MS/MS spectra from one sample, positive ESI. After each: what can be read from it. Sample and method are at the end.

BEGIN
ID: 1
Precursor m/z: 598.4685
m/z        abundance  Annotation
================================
74.0604    5          C3H8NO+
100.0756   9          C5H10NO+
107.0856   6          C8H11+
118.0864   12         C5H12NO2+
123.1169   14         C9H15+
124.1123   100        C8H14N+
125.1160   8
138.1276   6          C9H16N+
256.1544   38         C13H22NO4+
257.1565   5
288.1811   49         C14H26NO5+
289.1843   6
311.2952   88         C20H39O2+
312.2985   17
384.3478   34         C23H46NO3+
385.3515   9
598.4685   28         C34H64NO7+ precursor
END
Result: Ion formula probably C34H64NO7+. Estimated probability 0.59. Observed at 1406 s.

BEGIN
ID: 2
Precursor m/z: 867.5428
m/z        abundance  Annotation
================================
431.1854   17
432.2297   8          C26H30N3O3+
433.2377   20
445.2020   20
446.2092   16         C26H28N3O4+
447.2171   22
459.2179   32
460.2245   53         C27H30N3O4+
461.2314   34
473.2319   9          C30H33O5+
505.2244   22         C31H29N4O3+
519.2383   9          C32H31N4O3+
533.2537   42         C33H33N4O3+
592.2668   17         C35H36N4O5+•
593.2760   100        C35H37N4O5+
594.2776   25
865.6868   13
867.5438   18         C55H71N4O5+ precursor
END
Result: Ion formula probably C55H71N4O5+. This ion alone may not settle the call. Estimated probability 0.87. Observed at 1598 s.

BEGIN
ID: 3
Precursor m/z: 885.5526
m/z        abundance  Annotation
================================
420.2290   8          C25H30N3O3+
421.2366   8
447.2173   8
460.2243   10         C27H30N3O4+
461.1978   12
461.2314   6
462.2051   9
463.2101   7
475.2119   28
476.2193   23         C27H30N3O5+
477.2261   11
478.2305   6
487.2465   7
488.2214   12
489.2278   12
499.2130   7
503.2444   41
504.2470   15
521.2540   8          C32H33N4O3+
549.2457   6
591.2592   26         C35H35N4O5+
592.2618   7
608.2629   16         C35H36N4O6+•
609.2700   97         C35H37N4O6+
610.2749   31
611.2786   7
885.5514   100        C55H73N4O6+ precursor
END
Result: Ion formula probably C55H73N4O6+. Estimated probability 0.67. Observed at 1630 s.
Structure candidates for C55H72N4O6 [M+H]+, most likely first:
  CC=C1c2cc3[nH]c4c(c5nc(cc6[nH]c(cc(n2)C1C)c(C(C)=O)c6C)C(C)C5CCC(=O)OCC=C(C)CCCC(C)CCCC(C)CCC=C(C)C)C(C(=O)OC)=C(O)c4c3C (0.44)
  none of these (0.56)

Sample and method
Source: Pseudo-nitzschia multistriata
Mass spectrometer: Bruker Daltonics maXis series
Sample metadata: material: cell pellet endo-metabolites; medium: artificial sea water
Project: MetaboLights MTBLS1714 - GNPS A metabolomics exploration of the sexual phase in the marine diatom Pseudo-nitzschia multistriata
